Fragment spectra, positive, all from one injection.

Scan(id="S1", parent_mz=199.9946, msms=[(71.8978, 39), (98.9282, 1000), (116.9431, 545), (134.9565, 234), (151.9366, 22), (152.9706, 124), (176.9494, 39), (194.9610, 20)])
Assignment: Likely inorganic or metal-containing ion. (p = 0.80). Eluted at 1.8 min.

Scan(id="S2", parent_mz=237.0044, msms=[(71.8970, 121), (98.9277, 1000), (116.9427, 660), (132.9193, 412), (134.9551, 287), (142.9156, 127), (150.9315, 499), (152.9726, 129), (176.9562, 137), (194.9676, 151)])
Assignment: Likely inorganic or metal-containing ion. (p = 0.80). Eluted at 1.8 min.

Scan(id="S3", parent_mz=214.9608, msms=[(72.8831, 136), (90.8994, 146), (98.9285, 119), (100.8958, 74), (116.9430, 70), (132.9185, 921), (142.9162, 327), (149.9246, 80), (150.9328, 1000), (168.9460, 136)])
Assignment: Likely inorganic or metal-containing ion. (p = 0.80). Eluted at 2.2 min.

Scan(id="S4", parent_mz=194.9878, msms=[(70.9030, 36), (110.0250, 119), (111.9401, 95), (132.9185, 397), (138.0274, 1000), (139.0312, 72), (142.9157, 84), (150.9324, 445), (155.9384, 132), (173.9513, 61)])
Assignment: Likely inorganic or metal-containing ion. (p = 0.80). Eluted at 2.2 min.

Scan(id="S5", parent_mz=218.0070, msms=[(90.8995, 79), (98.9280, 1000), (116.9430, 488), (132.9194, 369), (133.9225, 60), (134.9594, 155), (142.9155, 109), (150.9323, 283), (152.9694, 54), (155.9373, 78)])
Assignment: Likely inorganic or metal-containing ion. (p = 0.80). Eluted at 2.3 min.

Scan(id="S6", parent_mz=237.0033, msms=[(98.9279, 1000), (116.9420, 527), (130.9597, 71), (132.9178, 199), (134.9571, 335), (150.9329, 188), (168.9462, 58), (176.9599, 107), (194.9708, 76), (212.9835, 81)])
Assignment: Likely inorganic or metal-containing ion. (p = 0.80). Eluted at 2.4 min.

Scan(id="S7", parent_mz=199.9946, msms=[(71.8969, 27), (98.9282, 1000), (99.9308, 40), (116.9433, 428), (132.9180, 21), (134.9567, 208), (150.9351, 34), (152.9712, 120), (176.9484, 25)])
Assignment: Likely inorganic or metal-containing ion. (p = 0.80). Eluted at 2.4 min.

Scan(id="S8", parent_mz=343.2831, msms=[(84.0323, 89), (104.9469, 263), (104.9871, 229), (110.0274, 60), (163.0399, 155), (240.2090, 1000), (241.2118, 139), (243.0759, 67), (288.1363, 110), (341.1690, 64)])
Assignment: Ranked ion formulas (unconfirmed): C20H39O4+ 0.10. Eluted at 4.2 min.

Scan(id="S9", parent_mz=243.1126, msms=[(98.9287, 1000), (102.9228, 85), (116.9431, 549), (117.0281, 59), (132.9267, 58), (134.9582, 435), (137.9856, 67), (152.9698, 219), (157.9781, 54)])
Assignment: Likely inorganic or metal-containing ion. (p = 0.80). Eluted at 4.9 min.

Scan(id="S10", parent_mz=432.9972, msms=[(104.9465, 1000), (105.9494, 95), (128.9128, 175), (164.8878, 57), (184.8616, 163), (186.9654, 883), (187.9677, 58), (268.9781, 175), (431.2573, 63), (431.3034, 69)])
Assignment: Likely inorganic or metal-containing ion. (p = 0.80). Eluted at 5.8 min.

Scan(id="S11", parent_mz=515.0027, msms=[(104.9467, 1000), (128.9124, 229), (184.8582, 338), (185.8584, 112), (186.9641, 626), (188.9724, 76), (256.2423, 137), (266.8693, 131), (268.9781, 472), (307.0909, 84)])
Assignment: Likely inorganic or metal-containing ion. (p = 0.80). Eluted at 6.0 min.

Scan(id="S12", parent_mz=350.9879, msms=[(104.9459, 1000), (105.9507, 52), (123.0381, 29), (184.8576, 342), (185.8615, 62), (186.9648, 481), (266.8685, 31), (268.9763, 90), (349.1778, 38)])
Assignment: Likely inorganic or metal-containing ion. (p = 0.80). Eluted at 6.1 min.

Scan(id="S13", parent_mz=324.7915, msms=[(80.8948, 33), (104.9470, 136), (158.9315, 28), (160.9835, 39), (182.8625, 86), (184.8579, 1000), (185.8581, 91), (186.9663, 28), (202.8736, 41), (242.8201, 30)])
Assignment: Likely inorganic or metal-containing ion. (p = 0.80). Eluted at 7.0 min.

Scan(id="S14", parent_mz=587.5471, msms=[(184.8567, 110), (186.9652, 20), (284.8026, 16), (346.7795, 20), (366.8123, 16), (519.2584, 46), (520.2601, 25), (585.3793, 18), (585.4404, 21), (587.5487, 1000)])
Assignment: Likely inorganic or metal-containing ion. (p = 0.65). Eluted at 7.0 min.

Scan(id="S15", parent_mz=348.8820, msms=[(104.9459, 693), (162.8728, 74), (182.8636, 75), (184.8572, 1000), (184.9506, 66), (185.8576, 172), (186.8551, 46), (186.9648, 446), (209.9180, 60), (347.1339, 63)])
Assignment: Likely inorganic or metal-containing ion. (p = 0.80). Eluted at 7.1 min.

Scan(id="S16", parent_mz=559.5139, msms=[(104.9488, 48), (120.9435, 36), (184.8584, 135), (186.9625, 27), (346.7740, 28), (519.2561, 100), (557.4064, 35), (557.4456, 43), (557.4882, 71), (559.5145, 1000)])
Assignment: Likely inorganic or metal-containing ion. (p = 0.80). Eluted at 7.5 min.

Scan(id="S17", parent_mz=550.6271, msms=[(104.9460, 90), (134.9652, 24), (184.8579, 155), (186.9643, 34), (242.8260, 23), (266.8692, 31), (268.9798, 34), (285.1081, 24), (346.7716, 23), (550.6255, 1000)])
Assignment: Likely inorganic or metal-containing ion. (p = 0.80). Eluted at 7.5 min.

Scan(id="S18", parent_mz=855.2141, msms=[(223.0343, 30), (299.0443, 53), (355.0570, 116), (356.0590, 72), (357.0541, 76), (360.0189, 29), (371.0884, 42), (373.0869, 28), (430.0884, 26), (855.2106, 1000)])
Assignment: Tentative composition C42H40NaO18+. A better scan would help confirm this. (p = 0.83). Eluted at 7.6 min.
Assigned peaks: 855.2106 C42H40NaO18+ precursor | 371.0884 C21H16NaO5+ | 355.0570 C20H12NaO5+

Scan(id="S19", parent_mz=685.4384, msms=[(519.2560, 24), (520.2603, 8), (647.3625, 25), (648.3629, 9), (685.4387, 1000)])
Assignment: Tentative composition C42H63NaO4P+. This ion alone may not settle the call. Eluted at 7.8 min.

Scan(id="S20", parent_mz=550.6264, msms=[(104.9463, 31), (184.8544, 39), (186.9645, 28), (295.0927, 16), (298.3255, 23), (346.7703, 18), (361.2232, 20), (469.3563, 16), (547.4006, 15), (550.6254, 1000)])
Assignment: Likely inorganic or metal-containing ion. A better scan would help confirm this. (p = 0.63). Eluted at 8.0 min.

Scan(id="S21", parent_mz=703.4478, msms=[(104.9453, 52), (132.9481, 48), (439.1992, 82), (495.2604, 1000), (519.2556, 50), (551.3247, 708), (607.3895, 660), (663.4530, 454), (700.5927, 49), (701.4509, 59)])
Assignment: Tentative composition C42H65NaO5P+. (p = 0.87). Eluted at 8.5 min.
Assigned peaks: 551.3247 C32H49NaO4P+ (C10H16O lost) | 495.2604 C28H41NaO4P+ | 439.1992 C24H33NaO4P+

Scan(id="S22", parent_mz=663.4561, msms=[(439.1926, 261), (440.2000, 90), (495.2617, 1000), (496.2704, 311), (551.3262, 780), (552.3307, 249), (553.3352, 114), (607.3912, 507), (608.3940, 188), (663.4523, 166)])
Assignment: Composition C42H64O4P+; not identified further. A better scan would help confirm this. Eluted at 8.5 min.

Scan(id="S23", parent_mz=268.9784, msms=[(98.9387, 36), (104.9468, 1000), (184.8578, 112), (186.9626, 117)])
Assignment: Likely inorganic or metal-containing ion. A better scan would help confirm this. (p = 0.78). Eluted at 9.1 min.

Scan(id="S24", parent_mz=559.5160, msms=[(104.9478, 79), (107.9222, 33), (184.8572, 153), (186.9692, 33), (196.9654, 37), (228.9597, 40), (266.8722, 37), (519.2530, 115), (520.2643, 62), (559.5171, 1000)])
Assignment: Likely inorganic or metal-containing ion. (p = 0.80). Eluted at 9.2 min.

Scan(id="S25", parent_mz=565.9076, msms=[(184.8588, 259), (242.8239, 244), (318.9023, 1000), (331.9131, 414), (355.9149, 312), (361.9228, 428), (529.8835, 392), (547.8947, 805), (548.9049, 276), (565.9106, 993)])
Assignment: Likely inorganic or metal-containing ion. (p = 0.80). Eluted at 9.3 min.

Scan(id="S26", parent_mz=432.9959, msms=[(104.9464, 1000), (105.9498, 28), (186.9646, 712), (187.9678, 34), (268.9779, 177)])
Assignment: Likely inorganic or metal-containing ion. (p = 0.80). Eluted at 9.4 min.

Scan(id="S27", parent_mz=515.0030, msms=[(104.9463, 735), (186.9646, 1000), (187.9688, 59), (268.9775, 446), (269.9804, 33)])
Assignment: Likely inorganic or metal-containing ion. (p = 0.80). Eluted at 9.4 min.

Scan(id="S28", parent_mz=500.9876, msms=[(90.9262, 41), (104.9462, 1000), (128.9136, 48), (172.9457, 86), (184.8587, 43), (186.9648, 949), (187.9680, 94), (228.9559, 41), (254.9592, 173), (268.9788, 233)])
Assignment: Likely inorganic or metal-containing ion. (p = 0.80). Eluted at 9.5 min.

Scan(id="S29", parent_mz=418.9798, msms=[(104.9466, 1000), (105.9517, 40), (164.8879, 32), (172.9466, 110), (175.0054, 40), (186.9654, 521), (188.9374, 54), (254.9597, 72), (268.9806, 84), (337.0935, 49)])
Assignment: Likely inorganic or metal-containing ion. (p = 0.80). Eluted at 9.5 min.

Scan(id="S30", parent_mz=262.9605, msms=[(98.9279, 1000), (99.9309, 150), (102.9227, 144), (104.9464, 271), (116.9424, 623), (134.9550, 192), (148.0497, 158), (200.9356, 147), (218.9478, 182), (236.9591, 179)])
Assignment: Likely inorganic or metal-containing ion. (p = 0.80). Eluted at 9.6 min.

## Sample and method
MS platform: impact HD
Study design: Human gut bacteria were grown anaerobically in diluted BHI supplemented with coffee extract or a chemical mixture to study microbial biotransformation. Cultures of four species are compared with uninoculated medium controls and unsupplemented cultures.
Sample: run type: blank
Title: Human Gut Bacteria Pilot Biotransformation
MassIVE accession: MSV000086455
